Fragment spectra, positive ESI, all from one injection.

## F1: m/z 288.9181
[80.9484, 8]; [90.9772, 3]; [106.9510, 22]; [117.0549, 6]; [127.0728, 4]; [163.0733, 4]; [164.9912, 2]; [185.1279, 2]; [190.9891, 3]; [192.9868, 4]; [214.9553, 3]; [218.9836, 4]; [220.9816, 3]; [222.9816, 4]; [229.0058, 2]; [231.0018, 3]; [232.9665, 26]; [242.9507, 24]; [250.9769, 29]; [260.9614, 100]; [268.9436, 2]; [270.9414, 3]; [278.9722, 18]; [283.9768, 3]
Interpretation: Reads as inorganic or metal-containing ion. Observed at 1.2 min.

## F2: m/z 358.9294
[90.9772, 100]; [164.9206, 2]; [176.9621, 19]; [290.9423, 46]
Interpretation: Reads as inorganic or metal-containing ion. Observed at 1.1 min.

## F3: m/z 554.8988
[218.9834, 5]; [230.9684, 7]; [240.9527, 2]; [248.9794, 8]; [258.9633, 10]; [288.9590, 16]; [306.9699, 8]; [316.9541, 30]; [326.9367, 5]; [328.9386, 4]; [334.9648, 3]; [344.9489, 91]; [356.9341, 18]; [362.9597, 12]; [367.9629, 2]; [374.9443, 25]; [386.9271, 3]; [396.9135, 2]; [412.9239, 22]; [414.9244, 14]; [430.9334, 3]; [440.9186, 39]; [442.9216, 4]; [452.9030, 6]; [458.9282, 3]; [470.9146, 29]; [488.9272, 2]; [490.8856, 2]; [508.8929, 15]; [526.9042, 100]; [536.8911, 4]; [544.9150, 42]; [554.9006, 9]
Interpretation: Reads as inorganic or metal-containing ion. Observed at 1.0 min.

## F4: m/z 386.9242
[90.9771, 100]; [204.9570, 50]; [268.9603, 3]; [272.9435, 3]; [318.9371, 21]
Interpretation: Reads as inorganic or metal-containing ion. Observed at 1.1 min.

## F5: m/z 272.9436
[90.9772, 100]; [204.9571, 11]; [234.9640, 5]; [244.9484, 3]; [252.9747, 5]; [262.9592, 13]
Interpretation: Reads as inorganic or metal-containing ion. A better scan would help confirm this. Observed at 1.0 min.

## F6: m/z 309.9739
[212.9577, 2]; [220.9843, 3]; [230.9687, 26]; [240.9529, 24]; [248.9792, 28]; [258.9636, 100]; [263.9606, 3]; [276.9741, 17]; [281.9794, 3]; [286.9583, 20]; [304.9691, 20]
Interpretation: Reads as inorganic or metal-containing ion. Observed at 1.0 min.

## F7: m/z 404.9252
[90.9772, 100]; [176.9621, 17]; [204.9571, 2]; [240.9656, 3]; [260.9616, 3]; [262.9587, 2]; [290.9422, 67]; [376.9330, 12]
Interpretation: Reads as inorganic or metal-containing ion. Observed at 1.1 min.

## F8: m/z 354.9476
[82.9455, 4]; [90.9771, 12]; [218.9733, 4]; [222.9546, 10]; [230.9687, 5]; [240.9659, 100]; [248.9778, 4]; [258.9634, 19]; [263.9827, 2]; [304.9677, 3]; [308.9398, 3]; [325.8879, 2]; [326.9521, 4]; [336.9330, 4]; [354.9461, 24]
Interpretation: Reads as inorganic or metal-containing ion. Observed at 1.1 min.

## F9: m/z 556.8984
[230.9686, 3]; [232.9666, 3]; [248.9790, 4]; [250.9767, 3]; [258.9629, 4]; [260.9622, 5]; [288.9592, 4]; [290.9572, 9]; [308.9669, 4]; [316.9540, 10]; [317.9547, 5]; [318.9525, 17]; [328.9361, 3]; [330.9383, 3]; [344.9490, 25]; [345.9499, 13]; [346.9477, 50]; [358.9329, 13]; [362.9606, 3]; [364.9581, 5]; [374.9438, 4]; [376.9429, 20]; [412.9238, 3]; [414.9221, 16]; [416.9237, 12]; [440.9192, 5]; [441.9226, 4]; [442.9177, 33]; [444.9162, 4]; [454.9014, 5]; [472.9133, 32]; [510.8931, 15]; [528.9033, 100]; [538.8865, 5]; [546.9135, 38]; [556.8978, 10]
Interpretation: Reads as inorganic or metal-containing ion. Observed at 1.0 min.

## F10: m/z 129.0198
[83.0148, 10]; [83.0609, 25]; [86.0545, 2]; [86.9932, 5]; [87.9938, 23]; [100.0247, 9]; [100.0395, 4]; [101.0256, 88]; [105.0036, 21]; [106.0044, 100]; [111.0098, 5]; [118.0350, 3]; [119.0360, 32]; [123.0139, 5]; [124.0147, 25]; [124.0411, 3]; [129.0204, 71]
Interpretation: Losses from the precursor: CO to 101.0256, CH2O2 to 83.0148. No formula scored well. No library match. Observed at 1.1 min.

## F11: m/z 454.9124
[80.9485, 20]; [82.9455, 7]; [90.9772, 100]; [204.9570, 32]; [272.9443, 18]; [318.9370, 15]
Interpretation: Reads as inorganic or metal-containing ion. Observed at 1.2 min.

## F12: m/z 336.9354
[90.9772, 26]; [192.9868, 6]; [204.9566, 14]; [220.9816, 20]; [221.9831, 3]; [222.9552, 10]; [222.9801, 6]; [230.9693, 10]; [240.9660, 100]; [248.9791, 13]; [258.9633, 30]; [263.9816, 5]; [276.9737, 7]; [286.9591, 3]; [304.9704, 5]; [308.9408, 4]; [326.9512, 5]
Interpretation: Reads as inorganic or metal-containing ion. Observed at 1.1 min.

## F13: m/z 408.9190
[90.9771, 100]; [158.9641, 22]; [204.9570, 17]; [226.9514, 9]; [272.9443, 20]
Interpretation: Reads as inorganic or metal-containing ion. Observed at 1.1 min.

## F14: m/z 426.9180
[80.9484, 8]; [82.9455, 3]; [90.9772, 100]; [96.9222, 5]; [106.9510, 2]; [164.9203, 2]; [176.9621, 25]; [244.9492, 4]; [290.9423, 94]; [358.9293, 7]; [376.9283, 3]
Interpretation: Reads as inorganic or metal-containing ion. Observed at 1.1 min.

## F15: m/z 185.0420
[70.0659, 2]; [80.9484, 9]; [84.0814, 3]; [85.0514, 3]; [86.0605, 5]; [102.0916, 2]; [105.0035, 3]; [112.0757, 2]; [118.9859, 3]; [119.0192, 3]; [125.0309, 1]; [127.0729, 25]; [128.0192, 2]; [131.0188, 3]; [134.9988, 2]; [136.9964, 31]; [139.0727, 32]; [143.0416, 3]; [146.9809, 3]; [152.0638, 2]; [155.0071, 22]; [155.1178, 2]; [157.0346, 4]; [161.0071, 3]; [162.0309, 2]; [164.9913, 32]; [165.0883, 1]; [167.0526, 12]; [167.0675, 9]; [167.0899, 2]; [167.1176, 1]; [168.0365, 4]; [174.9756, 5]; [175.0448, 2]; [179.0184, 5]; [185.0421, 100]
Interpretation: Tentative composition C12H9S+. Observed at 1.2 min.

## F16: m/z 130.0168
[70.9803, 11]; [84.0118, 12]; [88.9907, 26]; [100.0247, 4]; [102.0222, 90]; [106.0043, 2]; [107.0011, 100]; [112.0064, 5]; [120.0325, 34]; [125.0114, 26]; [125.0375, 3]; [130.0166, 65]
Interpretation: Losses from the precursor: CO to 102.0222, CH2O2 to 84.0118. No formula scored well. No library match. Observed at 1.1 min.

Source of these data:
Study organism: Streptomyces
MS platform: Q Exactive
Extract: methanol
Project: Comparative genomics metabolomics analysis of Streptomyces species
